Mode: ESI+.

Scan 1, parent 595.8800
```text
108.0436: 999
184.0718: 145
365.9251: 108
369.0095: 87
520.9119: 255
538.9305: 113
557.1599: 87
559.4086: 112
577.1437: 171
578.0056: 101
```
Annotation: Likely inorganic or metal-containing ion. This scan alone may not settle the call. Estimated probability 0.72. RT = 5.7 min

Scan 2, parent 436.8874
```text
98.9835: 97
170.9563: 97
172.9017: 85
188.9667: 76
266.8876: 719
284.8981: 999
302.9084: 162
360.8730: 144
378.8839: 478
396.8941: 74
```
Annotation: Likely inorganic or metal-containing ion. Estimated probability 0.80. RT = 5.8 min

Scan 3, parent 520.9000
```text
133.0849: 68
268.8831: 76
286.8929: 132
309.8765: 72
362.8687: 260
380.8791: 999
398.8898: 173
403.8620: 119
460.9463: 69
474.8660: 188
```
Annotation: Likely inorganic or metal-containing ion. Estimated probability 0.80. RT = 5.8 min

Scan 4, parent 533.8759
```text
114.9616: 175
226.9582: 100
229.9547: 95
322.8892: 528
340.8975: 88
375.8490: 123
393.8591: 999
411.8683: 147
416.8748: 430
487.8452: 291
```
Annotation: Likely inorganic or metal-containing ion. Estimated probability 0.80. RT = 6.1 min

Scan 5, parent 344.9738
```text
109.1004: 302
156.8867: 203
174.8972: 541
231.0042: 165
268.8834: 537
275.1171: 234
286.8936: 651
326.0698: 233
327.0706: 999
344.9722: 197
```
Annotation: By mass alone: 109.1004 C8H13+. Formula: undetermined. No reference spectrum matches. RT = 6.2 min

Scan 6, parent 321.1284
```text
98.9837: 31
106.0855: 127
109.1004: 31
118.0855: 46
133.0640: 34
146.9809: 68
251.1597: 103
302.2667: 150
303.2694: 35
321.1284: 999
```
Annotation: By mass alone: 118.0855 C5H12NO2+, 109.1004 C8H13+, 106.0855 C4H12NO2+. Formula: undetermined. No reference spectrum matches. RT = 6.3 min

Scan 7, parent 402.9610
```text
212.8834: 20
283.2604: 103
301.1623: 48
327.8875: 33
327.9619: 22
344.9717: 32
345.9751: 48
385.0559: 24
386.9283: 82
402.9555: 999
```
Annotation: Likely inorganic or metal-containing ion. This scan alone may not settle the call. Estimated probability 0.76. RT = 6.3 min

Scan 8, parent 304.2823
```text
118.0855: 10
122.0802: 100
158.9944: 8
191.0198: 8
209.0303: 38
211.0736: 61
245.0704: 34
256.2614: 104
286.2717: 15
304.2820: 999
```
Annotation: Losses from the precursor: H2O to 286.2717. By mass alone: 122.0802 C4H12NO3+, 118.0855 C5H12NO2+. Formula: undetermined. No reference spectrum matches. RT = 6.3 min

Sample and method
Sample origin: Homo sapiens
Mass spectrometer: LTQ Orbitrap Velos
Preparation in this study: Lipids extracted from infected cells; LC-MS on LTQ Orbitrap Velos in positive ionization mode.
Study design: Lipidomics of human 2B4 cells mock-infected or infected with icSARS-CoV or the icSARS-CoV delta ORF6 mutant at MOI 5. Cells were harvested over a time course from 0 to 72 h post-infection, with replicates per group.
Time: 12 h post-infection
Material: cells
Method: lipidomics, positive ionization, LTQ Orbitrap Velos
Strain: 2B4
Dose: MOI 5
Treatment: icSARS-CoV delta ORF6 mutant infection
Project: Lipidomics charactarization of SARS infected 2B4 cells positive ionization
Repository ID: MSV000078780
